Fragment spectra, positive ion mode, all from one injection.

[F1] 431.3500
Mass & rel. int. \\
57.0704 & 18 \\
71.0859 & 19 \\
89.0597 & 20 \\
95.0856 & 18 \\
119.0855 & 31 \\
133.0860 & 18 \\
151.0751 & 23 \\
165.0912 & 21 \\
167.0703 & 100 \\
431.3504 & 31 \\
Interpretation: Best ion formula, uncertain: C28H47O3+. (p = 0.73). RT = 392 s.
Annotated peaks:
57.0704 = C4H9+
71.0859 = C5H11+
95.0856 = C7H11+
119.0855 = C9H11+
151.0751 = C9H11O2+
165.0912 = C10H13O2+
167.0703 = C9H11O3+
431.3504 = C28H47O3+ (precursor)
Structure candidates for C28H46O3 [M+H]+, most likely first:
14% CC(=CCC1=C(O)C(C)=C(C)C(=O)C1=O)CCCC(C)CCCC(C)CCCC(C)C
10% CC1=C(C)C2=C(CCC(C)(CCCC(C)CCCC(C)CCCC(C)C)O2)C(=O)C1=O
6% COC1=C(CC=C(C)CCCC(C)CCCC(C)CCCC(C)C)C(=O)C(C)=CC1=O
70% something else

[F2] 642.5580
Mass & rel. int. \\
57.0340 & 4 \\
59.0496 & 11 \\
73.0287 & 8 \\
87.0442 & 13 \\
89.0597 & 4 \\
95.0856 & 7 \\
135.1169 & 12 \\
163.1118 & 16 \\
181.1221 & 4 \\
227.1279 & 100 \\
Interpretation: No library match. Candidate ion formulas, none certain: C38H77NO4P+ 0.14. Fragments with one fitting formula: 135.1169 C10H15+, 95.0856 C7H11+, 87.0442 C4H7O2+, 73.0287 C3H5O2+, 59.0496 C3H7O+. RT = 399 s

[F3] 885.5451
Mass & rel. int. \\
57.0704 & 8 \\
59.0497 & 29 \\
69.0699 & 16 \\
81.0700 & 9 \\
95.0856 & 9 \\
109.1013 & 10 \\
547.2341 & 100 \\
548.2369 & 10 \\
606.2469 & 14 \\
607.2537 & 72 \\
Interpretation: Best ion formula, uncertain: C45H83NaO13P+. RT = 404 s

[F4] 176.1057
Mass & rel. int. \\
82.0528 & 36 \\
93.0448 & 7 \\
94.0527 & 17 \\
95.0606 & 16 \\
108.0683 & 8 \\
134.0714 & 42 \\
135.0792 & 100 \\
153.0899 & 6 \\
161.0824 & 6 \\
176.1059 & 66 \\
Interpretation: Best ion formula, uncertain: C9H15NNaO+. Another ion of the same compound would help confirm this. RT = 419 s

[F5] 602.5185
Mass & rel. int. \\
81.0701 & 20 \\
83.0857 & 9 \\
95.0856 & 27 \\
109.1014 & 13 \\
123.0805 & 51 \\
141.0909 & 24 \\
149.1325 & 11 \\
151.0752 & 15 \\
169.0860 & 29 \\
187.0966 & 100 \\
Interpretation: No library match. Candidate ion formulas, none certain: C35H72NO4S+ 0.20. Fragments with one fitting formula: 149.1325 C11H17+, 109.1014 C8H13+, 95.0856 C7H11+, 83.0857 C6H11+, 81.0701 C6H9+. RT = 409 s

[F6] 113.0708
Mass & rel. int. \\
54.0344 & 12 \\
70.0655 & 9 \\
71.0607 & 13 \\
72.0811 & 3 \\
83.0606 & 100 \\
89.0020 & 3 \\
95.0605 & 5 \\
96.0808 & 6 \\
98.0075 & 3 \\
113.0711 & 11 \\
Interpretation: C5H9N2O+; most likely C5H8N2O as [M+H]+. No structure assigned. (p = 0.77). RT = 421 s.
Annotated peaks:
54.0344 = C3H4N+ loss of C2H5NO
70.0655 = C4H8N+ loss of HNCO
71.0607 = C3H7N2+ loss of C2H2O
83.0606 = C4H7N2+ loss of CH2O
95.0605 = C5H7N2+ loss of H2O
113.0711 = C5H9N2O+ (precursor)

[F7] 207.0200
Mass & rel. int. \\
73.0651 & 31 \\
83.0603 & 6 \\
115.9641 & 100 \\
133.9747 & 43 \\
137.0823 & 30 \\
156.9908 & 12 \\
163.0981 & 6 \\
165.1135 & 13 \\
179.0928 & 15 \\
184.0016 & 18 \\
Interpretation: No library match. Formula: undetermined. RT = 401 s

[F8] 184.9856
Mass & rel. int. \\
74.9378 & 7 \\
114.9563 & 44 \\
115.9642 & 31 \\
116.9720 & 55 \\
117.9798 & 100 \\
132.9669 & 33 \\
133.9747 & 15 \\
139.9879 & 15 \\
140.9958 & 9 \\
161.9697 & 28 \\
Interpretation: Likely inorganic or metal-containing ion. (p = 0.80). RT = 419 s

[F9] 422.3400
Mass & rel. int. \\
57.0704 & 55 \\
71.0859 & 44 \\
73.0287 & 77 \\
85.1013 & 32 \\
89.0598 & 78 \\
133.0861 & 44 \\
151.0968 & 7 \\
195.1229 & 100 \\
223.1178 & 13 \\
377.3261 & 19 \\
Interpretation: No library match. Formula: undetermined. Fragments with one fitting formula: 89.0598 C4H9O2+, 85.1013 C6H13+, 73.0287 C3H5O2+, 71.0859 C5H11+, 57.0704 C4H9+. Possible markers: 89.0598 (polyethylene glycol unit). RT = 420 s

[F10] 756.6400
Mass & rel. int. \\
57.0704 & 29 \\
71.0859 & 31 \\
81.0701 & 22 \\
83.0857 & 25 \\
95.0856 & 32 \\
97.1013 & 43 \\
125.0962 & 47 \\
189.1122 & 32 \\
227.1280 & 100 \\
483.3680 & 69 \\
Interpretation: Best ion formula, uncertain: C44H86NO8+. RT = 422 s.
Annotated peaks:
57.0704 = C4H9+
71.0859 = C5H11+
81.0701 = C6H9+
83.0857 = C6H11+
95.0856 = C7H11+
97.1013 = C7H13+
125.0962 = C8H13O+
189.1122 = C9H17O4+
227.1280 = C12H19O4+
483.3680 = C28H51O6+

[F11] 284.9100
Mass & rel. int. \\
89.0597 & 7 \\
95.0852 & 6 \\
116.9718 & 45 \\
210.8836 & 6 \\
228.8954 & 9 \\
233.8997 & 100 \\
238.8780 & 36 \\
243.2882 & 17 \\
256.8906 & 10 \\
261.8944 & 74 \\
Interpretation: Likely inorganic or metal-containing ion. (p = 0.80). RT = 402 s

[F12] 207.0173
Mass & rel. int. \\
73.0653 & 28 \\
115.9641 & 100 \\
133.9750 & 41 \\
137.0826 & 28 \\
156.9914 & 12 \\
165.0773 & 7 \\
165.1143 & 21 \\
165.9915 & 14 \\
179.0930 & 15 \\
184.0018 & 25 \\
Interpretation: Likely inorganic or metal-containing ion. This scan alone may not settle the call. (p = 0.78). RT = 413 s

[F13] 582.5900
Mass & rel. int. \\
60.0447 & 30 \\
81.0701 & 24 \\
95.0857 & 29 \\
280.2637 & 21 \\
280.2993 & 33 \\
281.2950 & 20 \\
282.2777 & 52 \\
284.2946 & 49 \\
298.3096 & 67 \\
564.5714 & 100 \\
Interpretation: Best ion formula, uncertain: C36H76N3O2+. This scan alone may not settle the call. (p = 0.65). RT = 397 s.
Annotated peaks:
60.0447 = C2H6NO+
81.0701 = C6H9+
95.0857 = C7H11+
280.2637 = C18H34NO+
280.2993 = C19H38N+
281.2950 = C18H37N2+
282.2777 = C18H36NO+
284.2946 = C18H38NO+
298.3096 = C19H40NO+
Structure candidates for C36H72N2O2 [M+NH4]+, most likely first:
44% N-[2-(hexadecanoylamino)ethyl]octadecanamide, CCCCCCCCCCCCCCCCCC(=O)NCCNC(=O)CCCCCCCCCCCCCCC
56% something else

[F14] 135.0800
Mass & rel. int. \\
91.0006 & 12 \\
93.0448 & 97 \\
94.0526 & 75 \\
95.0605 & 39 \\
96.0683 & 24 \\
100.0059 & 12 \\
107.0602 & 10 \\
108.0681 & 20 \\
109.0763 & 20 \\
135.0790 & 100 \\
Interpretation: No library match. Formula: undetermined. Precursor loses HCN to 108.0681. Fragments with one fitting formula: 107.0602 C6H7N2+, 95.0605 C5H7N2+, 93.0448 C5H5N2+. RT = 393 s

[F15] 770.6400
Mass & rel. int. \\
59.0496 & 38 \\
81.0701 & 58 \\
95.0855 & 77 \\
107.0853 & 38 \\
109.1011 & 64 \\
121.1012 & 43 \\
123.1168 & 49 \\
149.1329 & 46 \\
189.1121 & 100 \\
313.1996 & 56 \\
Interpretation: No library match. Formula: undetermined. Fragments with one fitting formula: 149.1329 C11H17+, 123.1168 C9H15+, 121.1012 C9H13+, 109.1011 C8H13+, 107.0853 C8H11+, 95.0855 C7H11+, 81.0701 C6H9+, 59.0496 C3H7O+. RT = 403 s

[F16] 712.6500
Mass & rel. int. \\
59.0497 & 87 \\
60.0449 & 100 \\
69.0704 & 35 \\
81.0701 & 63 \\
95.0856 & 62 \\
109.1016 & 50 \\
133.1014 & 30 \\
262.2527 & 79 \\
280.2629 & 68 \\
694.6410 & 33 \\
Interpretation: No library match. Formula: undetermined. Precursor loses H2O to 694.6410. Fragments with one fitting formula: 133.1014 C10H13+, 109.1016 C8H13+, 95.0856 C7H11+, 81.0701 C6H9+, 69.0704 C5H9+, 60.0449 C2H6NO+, 59.0497 C3H7O+. RT = 406 s

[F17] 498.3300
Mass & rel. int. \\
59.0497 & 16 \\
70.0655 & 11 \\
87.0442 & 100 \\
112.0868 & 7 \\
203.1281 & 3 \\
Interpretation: Best ion formula, uncertain: C23H48NO10+. This scan alone may not settle the call. (p = 0.67). RT = 408 s.
Annotated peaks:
59.0497 = C3H7O+
87.0442 = C4H7O2+
Structure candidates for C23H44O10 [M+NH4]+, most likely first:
11% CC(COC(C)COC(C)COC(C)COC(C)COC(C)COC(C)COC=O)OC=O (in silico)
89% something else

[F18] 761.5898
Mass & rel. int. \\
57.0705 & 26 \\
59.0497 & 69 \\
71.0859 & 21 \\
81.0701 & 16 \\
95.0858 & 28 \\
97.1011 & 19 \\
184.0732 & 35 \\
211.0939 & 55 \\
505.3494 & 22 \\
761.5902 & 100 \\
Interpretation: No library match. Formula: undetermined. Fragments with one fitting formula: 97.1011 C7H13+, 95.0858 C7H11+, 81.0701 C6H9+, 71.0859 C5H11+, 59.0497 C3H7O+, 57.0705 C4H9+. RT = 422 s

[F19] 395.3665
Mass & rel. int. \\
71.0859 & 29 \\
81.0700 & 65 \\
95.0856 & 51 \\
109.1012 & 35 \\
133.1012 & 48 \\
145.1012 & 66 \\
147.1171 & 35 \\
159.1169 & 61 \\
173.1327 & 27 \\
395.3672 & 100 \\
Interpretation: C29H47+; most likely C29H50O2 as [M+H-2H2O]+. No structure assigned. Likely class: Steroids and steroid derivatives. (p = 0.86). RT = 397 s.
Annotated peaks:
71.0859 = C5H11+
81.0700 = C6H9+
95.0856 = C7H11+
109.1012 = C8H13+
133.1012 = C10H13+
145.1012 = C11H13+
147.1171 = C11H15+
159.1169 = C12H15+
173.1327 = C13H17+
395.3672 = C29H47+ (precursor)

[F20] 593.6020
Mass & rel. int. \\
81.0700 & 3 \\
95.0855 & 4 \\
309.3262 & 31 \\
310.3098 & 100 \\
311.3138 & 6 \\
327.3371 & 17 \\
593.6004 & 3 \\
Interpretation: Likely CCCCCCCCCCCCCCCCCC(=O)NCCNC(=O)CCCCCCCCCCCCCCCCC or a close isomer (C38H76N2O2, [M+H]+). Likely class: Fatty Acyls. (p = 0.75). RT = 407 s.
Annotated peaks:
309.3262 = C20H41N2+
310.3098 = C20H40NO+
327.3371 = C20H43N2O+
593.6004 = C38H77N2O2+ (precursor)
Structure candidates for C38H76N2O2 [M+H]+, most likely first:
75% CCCCCCCCCCCCCCCCCC(=O)NCCNC(=O)CCCCCCCCCCCCCCCCC
25% something else

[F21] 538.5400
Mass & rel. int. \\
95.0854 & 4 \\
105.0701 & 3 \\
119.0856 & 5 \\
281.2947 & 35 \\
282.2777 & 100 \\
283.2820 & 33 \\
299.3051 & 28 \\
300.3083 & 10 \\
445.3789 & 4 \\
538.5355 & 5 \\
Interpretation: [M+H]+ of C34H68N2O2; a weak lead is N-[2-(hexadecanoylamino)ethyl]hexadecanamide, CCCCCCCCCCCCCCCC(=O)NCCNC(=O)CCCCCCCCCCCCCCC or something close to it. The selected precursor is its M+1 isotope peak. (p = 0.55). RT = 418 s

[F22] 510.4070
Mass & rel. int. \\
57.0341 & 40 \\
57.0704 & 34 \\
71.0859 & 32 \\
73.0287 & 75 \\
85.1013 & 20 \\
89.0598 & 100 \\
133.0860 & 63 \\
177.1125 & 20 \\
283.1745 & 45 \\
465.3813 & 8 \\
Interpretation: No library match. Formula: undetermined. Fragments with one fitting formula: 89.0598 C4H9O2+, 85.1013 C6H13+, 73.0287 C3H5O2+, 71.0859 C5H11+, 57.0704 C4H9+, 57.0341 C3H5O+. Possible markers: 89.0598 (polyethylene glycol unit). RT = 403 s

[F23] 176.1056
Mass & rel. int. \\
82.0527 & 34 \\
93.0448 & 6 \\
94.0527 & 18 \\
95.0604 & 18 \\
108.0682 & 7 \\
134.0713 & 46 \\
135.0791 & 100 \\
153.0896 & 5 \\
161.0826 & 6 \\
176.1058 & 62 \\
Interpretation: Best ion formula, uncertain: C9H15NNaO+. Another ion of the same compound would help confirm this. RT = 399 s

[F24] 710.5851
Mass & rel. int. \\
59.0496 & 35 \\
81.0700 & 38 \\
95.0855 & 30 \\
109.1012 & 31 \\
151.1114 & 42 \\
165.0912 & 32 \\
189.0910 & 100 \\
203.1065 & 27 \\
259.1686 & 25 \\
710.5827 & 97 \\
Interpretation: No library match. Candidate ion formulas, none certain: C42H81NO5P+ 0.25; C49H76NO2+ 0.12. Fragments with one fitting formula: 109.1012 C8H13+, 95.0855 C7H11+, 81.0700 C6H9+, 59.0496 C3H7O+. RT = 394 s

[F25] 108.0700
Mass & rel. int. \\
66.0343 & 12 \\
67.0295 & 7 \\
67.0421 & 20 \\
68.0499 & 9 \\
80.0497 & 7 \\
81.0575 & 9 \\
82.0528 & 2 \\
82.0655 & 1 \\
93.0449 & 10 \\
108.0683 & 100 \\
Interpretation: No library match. Formula: undetermined. Fragments with one fitting formula: 93.0449 C5H5N2+, 80.0497 C5H6N+, 68.0499 C4H6N+, 67.0295 C3H3N2+, 66.0343 C4H4N+. RT = 420 s

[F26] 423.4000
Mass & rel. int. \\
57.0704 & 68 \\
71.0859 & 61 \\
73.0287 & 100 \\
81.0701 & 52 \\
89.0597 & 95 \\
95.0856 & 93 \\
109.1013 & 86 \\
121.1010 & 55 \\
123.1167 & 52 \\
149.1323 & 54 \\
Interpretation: The ion is C31H51+. (p = 0.92). RT = 394 s.
Annotated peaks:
57.0704 = C4H9+
71.0859 = C5H11+
81.0701 = C6H9+
95.0856 = C7H11+
109.1013 = C8H13+
121.1010 = C9H13+
123.1167 = C9H15+
149.1323 = C11H17+

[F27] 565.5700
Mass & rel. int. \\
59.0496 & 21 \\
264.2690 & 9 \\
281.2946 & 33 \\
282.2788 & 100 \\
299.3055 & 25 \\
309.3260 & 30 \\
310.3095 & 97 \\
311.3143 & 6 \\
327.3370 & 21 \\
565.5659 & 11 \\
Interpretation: Likely N-[2-(hexadecanoylamino)ethyl]octadecanamide, CCCCCCCCCCCCCCCCCC(=O)NCCNC(=O)CCCCCCCCCCCCCCC or a close isomer (C36H72N2O2, [M+H]+). Likely class: Fatty Acyls. (p = 0.73). RT = 412 s.
Annotated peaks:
59.0496 = C3H7O+
264.2690 = C18H34N+
281.2946 = C18H37N2+
282.2788 = C18H36NO+
299.3055 = C18H39N2O+
309.3260 = C20H41N2+
310.3095 = C20H40NO+
327.3370 = C20H43N2O+
565.5659 = C36H73N2O2+ (precursor)
Structure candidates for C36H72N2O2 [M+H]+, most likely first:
73% N-[2-(hexadecanoylamino)ethyl]octadecanamide, CCCCCCCCCCCCCCCCCC(=O)NCCNC(=O)CCCCCCCCCCCCCCC
27% something else

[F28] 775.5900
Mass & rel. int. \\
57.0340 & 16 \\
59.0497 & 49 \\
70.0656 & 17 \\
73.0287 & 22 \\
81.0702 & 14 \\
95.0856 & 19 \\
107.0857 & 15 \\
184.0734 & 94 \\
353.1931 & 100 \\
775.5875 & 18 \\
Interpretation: Best ion formula, uncertain: C42H84N2O8P+. Another ion of the same compound would help confirm this. (p = 0.63). RT = 398 s.
Annotated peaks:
57.0340 = C3H5O+
59.0497 = C3H7O+
70.0656 = C4H8N+
73.0287 = C3H5O2+
81.0702 = C6H9+
95.0856 = C7H11+
107.0857 = C8H11+
184.0734 = C5H15NO4P+
775.5875 = C42H84N2O8P+ (precursor)

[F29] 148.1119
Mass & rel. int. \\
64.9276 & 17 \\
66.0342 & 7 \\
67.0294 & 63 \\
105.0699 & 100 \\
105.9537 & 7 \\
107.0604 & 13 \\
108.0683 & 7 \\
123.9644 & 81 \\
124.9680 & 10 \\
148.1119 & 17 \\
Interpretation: The ion is C10H14N+. This scan alone may not settle the call. Much of the strong signal is not assigned to this ion. RT = 403 s

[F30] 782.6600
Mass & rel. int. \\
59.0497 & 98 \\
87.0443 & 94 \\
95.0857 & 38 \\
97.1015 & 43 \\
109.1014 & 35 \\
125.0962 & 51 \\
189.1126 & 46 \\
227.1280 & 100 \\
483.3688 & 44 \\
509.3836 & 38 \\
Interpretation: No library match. Formula: undetermined. Fragments with one fitting formula: 109.1014 C8H13+, 97.1015 C7H13+, 95.0857 C7H11+, 87.0443 C4H7O2+, 59.0497 C3H7O+. RT = 417 s

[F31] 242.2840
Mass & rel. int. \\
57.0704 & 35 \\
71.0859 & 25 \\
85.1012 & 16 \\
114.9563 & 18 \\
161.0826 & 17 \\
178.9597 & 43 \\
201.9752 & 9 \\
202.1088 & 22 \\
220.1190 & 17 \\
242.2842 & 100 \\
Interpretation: The ion is C16H36N+. RT = 401 s

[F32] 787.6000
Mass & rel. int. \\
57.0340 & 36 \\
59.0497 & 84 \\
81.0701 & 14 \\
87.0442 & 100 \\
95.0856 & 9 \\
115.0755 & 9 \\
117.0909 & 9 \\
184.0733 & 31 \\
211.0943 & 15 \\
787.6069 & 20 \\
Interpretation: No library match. Formula: undetermined. Fragments with one fitting formula: 95.0856 C7H11+, 87.0442 C4H7O2+, 81.0701 C6H9+, 59.0497 C3H7O+, 57.0340 C3H5O+. RT = 422 s

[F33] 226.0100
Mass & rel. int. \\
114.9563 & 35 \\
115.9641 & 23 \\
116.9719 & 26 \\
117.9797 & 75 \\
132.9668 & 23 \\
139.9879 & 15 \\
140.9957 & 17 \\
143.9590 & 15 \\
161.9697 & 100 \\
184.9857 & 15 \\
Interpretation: Likely inorganic or metal-containing ion. (p = 0.80). RT = 396 s

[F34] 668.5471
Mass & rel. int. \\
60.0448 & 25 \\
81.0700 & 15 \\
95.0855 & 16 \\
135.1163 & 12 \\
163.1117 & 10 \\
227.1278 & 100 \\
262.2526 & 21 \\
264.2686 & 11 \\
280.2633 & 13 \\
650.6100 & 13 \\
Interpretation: Best ion formula, uncertain: C39H74NO7+. This scan alone may not settle the call. (p = 0.76). RT = 393 s.
Annotated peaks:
81.0700 = C6H9+
95.0855 = C7H11+
135.1163 = C10H15+
163.1117 = C11H15O+
227.1278 = C12H19O4+
262.2526 = C18H32N+
264.2686 = C18H34N+
280.2633 = C18H34NO+

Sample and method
Instrument: Q Exactive
Study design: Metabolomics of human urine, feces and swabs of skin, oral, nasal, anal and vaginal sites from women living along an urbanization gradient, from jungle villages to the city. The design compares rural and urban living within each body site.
Run details: method: C18 positive ESI, Q Exactive; run type: blank
Data set: Amerindians UrbanizationGradient
